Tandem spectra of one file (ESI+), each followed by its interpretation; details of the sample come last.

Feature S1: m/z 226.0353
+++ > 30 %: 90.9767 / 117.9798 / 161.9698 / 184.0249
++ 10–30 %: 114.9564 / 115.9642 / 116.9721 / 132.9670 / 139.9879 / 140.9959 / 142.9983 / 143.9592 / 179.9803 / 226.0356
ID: Reads as inorganic or metal-containing ion. RT 7.3 min.

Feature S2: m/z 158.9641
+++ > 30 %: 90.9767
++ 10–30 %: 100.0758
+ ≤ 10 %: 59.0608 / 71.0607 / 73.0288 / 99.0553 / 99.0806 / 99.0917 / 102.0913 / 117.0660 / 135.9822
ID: Reads as inorganic or metal-containing ion. A better scan would help confirm this. RT 7.3 min.

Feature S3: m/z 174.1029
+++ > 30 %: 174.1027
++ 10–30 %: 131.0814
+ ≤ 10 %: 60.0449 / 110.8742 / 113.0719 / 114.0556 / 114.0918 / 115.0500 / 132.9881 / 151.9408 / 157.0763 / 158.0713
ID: Ion formula probably C10H12N3+. RT 7.3 min.

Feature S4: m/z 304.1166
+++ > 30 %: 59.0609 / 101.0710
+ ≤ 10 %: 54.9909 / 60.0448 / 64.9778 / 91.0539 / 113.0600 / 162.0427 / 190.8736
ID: By mass alone: 101.0710 C4H9N2O+, 59.0609 C2H7N2+. RT 7.3 min.

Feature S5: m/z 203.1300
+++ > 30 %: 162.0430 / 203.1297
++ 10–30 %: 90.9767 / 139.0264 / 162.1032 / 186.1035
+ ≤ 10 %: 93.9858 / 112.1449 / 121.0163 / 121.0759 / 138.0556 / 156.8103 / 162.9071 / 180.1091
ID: Ion formula probably C11H15N4+. The call may need more than this one scan. RT 7.3 min.

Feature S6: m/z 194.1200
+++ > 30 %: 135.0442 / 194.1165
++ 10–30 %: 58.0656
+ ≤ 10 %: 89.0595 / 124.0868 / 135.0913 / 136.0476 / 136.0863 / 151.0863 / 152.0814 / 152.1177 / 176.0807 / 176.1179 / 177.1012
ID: Likely formula C11H15NO2 ([M+H]+, ion C11H16NO2+). RT 7.4 min.
Peak assignments: 194.1165: precursor | 135.0442: C8H7O2+ (loss of C3H9N) | 58.0656: C3H8N+

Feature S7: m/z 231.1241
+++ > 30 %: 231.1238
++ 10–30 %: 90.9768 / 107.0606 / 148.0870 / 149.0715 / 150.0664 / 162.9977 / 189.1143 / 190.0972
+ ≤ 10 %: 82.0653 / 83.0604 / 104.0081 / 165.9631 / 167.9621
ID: The ion is C12H15N4O+. A better scan would help confirm this. RT 7.4 min.
Peak assignments: 231.1238: precursor | 190.0972: C10H12N3O+ (loss of C2H3N) | 189.1143: C10H13N4+ (loss of C2H2O) | 150.0664: C7H8N3O+ (loss of C5H7N) | 149.0715: C8H9N2O+ (loss of C4H6N2) | 148.0870: C8H10N3+ (loss of C4H5NO) | 107.0606: C6H7N2+ | 83.0604: C4H7N2+ | 82.0653: C5H8N+

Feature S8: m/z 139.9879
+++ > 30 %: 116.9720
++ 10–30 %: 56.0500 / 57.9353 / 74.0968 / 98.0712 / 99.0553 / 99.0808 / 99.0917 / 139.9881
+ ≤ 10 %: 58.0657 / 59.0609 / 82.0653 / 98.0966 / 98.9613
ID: Probably not a sample metabolite as such: nickel adduct ion, NiC4H6N2+. RT 7.4 min.

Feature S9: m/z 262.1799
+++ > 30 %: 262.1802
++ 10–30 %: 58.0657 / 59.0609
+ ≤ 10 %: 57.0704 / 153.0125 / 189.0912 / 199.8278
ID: Ion formula probably C16H24NO2+. A better scan would help confirm this. RT 7.4 min.
Candidates for C16H25NO3 [M+H-H2O]+, with the chance of each: Axomadol, COc1cccc(C2(O)CC(O)CCC2CN(C)C)c1: 0.30 | not listed: 0.70
Peak assignments: 262.1802: precursor | 189.0912: C12H13O2+ (loss of C4H11N) | 58.0657: C3H8N+ | 57.0704: C4H9+

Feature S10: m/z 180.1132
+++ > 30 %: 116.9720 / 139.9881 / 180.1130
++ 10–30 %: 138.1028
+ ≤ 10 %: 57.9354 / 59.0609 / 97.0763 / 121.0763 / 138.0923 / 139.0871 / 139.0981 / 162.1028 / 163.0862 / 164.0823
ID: Likely formula C9H13N3O ([M+H]+, ion C9H14N3O+). Some main peaks are unassigned, so the spectrum may be mixed. RT 7.4 min.

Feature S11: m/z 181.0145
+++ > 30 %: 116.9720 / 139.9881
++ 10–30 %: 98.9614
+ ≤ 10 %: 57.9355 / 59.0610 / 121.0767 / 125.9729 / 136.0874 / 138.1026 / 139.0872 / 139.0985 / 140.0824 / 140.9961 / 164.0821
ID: Probably not a sample metabolite as such: nickel adduct ion, NiC6H9N3+. RT 7.4 min.

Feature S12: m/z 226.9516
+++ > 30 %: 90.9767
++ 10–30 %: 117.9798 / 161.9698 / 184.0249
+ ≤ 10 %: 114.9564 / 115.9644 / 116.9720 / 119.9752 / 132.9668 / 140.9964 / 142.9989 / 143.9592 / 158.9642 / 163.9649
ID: Reads as inorganic or metal-containing ion. RT 7.4 min.

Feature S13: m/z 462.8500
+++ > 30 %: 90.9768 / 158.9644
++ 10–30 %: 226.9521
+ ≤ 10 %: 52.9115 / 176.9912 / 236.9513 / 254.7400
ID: Probably not a sample metabolite as such: salt cluster ion, C4H8O10Cl2Na6K+. RT 7.5 min.

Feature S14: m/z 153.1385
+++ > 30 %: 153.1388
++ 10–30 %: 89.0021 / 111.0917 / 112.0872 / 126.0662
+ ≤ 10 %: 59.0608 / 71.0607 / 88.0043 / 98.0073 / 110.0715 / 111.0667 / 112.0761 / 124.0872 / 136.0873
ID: Ion formula probably C9H17N2+. RT 7.5 min.

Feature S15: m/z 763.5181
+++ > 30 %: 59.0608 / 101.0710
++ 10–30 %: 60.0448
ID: By mass alone: 101.0710 C4H9N2O+, 60.0448 C2H6NO+, 59.0608 C2H7N2+. RT 7.5 min.

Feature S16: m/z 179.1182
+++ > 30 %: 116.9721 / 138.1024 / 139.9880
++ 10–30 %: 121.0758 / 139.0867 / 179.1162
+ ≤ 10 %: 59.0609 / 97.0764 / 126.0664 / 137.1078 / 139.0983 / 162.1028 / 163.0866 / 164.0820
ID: By mass alone: 139.0867 C7H11N2O+, 138.1024 C7H12N3+, 137.1078 C8H13N2+, 121.0758 C7H9N2+, 97.0764 C5H9N2+, 59.0609 C2H7N2+. RT 7.6 min.

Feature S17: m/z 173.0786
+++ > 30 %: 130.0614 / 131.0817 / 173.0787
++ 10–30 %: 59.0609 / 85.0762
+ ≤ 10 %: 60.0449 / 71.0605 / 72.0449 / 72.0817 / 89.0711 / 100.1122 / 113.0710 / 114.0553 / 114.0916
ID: By mass alone: 131.0817 C5H11N2O2+. RT 7.6 min.

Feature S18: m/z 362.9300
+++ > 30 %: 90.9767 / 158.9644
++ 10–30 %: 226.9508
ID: Probably not a sample metabolite as such: salt cluster ion, C2H9O10SNa6+. RT 7.6 min.

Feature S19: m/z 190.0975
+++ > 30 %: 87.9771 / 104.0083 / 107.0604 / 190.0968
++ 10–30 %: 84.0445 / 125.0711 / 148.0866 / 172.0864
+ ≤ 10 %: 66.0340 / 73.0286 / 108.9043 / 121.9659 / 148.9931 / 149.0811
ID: Ion formula probably C10H12N3O+. RT 7.6 min.
Candidates for C10H11N3O [M+H]+, with the chance of each: Cc1cc(C)n2c(=O)cc(C)nc2n1 (in silico): 0.11 | not listed: 0.89
Peak assignments: 190.0968: precursor | 172.0864: C10H10N3+ (loss of H2O) | 148.0866: C8H10N3+ (loss of C2H2O) | 125.0711: C6H9N2O+ (loss of C4H3N) | 107.0604: C6H7N2+ (loss of C4H5NO) | 84.0445: C4H6NO+ | 66.0340: C4H4N+

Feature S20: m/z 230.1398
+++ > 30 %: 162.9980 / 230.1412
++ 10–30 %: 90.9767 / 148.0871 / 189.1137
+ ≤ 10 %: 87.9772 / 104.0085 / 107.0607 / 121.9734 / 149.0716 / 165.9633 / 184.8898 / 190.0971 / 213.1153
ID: Ion formula probably C12H16N5+. A better scan would help confirm this. RT 7.6 min.

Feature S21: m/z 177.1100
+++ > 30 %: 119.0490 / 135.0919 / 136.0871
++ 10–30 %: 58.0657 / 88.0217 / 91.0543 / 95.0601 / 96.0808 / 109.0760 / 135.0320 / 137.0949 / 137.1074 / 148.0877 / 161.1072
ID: By mass alone: 109.0760 C6H9N2+, 96.0808 C6H10N+, 95.0601 C5H7N2+, 58.0657 C3H8N+. RT 7.7 min.

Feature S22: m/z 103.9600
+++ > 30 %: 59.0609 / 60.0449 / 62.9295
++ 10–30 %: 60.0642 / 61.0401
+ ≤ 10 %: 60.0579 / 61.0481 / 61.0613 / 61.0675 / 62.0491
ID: Unknown. RT 7.7 min.

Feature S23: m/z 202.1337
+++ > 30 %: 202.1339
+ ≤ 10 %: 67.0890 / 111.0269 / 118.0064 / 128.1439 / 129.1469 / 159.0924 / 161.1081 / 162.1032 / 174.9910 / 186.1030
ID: Ion formula probably C12H16N3+. RT 7.7 min.

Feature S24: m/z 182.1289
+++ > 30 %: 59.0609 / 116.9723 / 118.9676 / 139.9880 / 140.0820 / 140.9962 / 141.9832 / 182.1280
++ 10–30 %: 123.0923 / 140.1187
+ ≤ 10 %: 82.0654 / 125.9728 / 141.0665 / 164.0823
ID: The ion is C9H16N3O+. Another ion of the same compound would help confirm this. Some main peaks are unassigned, so the spectrum may be mixed. RT 7.7 min.

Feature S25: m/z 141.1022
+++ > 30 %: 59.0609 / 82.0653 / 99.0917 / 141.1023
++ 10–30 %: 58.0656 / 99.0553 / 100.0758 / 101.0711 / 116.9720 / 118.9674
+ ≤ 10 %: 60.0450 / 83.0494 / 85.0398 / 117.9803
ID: Likely formula C7H12N2O ([M+H]+, ion C7H13N2O+). RT 7.7 min.
Peak assignments: 141.1023: precursor | 101.0711: C4H9N2O+ (loss of C3H4) | 100.0758: C5H10NO+ (loss of C2H3N) | 99.0917: C5H11N2+ (loss of C2H2O) | 99.0553: C4H7N2O+ (loss of C3H6) | 85.0398: C3H5N2O+ (loss of C4H8) | 83.0494: C5H7O+ (loss of C2H6N2) | 82.0653: C5H8N+ (loss of C2H5NO) | 60.0450: C2H6NO+ (loss of C5H7N) | 59.0609: C2H7N2+ (loss of C5H6O) | 58.0656: C3H8N+ (loss of C4H5NO)

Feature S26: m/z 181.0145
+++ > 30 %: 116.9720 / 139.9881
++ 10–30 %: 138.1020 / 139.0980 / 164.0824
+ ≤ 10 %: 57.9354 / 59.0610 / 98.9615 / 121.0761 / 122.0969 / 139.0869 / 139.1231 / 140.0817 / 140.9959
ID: Probably not a sample metabolite as such: nickel adduct ion, NiC6H9N3+. RT 7.8 min.

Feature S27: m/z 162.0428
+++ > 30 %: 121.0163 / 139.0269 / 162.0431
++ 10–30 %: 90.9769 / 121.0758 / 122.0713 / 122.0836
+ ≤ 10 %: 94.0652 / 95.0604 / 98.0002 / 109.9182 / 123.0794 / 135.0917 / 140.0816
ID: No annotation. RT 7.8 min.

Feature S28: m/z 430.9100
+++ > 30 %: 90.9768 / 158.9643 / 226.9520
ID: Reads as inorganic or metal-containing ion. RT 7.8 min.

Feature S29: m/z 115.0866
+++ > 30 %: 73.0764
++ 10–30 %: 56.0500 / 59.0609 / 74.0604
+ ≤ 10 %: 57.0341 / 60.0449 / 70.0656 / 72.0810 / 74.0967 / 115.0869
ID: Likely formula C5H10N2O ([M+H]+, ion C5H11N2O+). RT 7.8 min.
Candidates for C5H10N2O [M+H]+, with the chance of each: N-(1-aminopropylidene)acetamide, CCC(N)=NC(C)=O: 0.10 | N-ethanimidoyl-N-methylacetamide, CC(=N)N(C)C(C)=O: 0.05 | not listed: 0.85
Peak assignments: 115.0869: precursor | 74.0604: C3H8NO+ (loss of C2H3N) | 73.0764: C3H9N2+ (loss of C2H2O) | 70.0656: C4H8N+ (loss of CH3NO) | 59.0609: C2H7N2+ (loss of C3H4O) | 56.0500: C3H6N+ (loss of C2H5NO)

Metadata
Source given for the study: environmental samples
MS platform: Q Exactive
Preparation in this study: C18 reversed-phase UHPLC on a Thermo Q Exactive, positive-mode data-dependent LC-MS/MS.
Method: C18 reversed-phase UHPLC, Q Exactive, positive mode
Study: EMP 500 Metabolomics
Repository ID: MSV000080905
